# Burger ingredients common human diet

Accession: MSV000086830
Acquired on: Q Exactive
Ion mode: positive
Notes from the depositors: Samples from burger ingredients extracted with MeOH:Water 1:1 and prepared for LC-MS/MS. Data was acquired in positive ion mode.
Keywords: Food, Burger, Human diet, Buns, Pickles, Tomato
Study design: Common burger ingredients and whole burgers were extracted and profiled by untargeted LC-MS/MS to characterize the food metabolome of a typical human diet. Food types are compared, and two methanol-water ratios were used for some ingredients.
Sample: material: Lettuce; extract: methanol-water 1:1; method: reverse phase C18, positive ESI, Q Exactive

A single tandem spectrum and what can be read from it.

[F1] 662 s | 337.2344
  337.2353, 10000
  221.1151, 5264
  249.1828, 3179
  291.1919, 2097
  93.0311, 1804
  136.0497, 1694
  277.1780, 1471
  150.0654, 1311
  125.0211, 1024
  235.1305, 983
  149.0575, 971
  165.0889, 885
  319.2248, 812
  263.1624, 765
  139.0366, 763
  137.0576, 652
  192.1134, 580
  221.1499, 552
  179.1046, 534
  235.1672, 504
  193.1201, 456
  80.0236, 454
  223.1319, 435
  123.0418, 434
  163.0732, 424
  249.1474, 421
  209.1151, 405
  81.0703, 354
Ion formula probably C18H34NaO4+. This scan alone may not settle the call. (p = 0.74).
Annotated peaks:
- 81.0703 C6H9+
- 93.0311 C4H6NaO+
- 123.0418 C5H8NaO2+
- 125.0211 C4H6NaO3+
- 137.0576 C6H10NaO2+
- 139.0366 C5H8NaO3+
- 149.0575 C7H10NaO2+
- 163.0732 C8H12NaO2+
- 165.0889 C8H14NaO2+
- 179.1046 C9H16NaO2+
- 193.1201 C10H18NaO2+
- 209.1151 C10H18NaO3+
- 221.1151 C11H18NaO3+
- 235.1305 C12H20NaO3+
- 235.1672 C13H24NaO2+
- 249.1474 C13H22NaO3+ loss of C5H12O
- 249.1828 C14H26NaO2+ loss of C4H8O2
- 263.1624 C14H24NaO3+ loss of C4H10O
- 277.1780 C15H26NaO3+ loss of C3H8O
- 319.2248 C18H32NaO3+ loss of H2O
- 337.2353 C18H34NaO4+ precursor
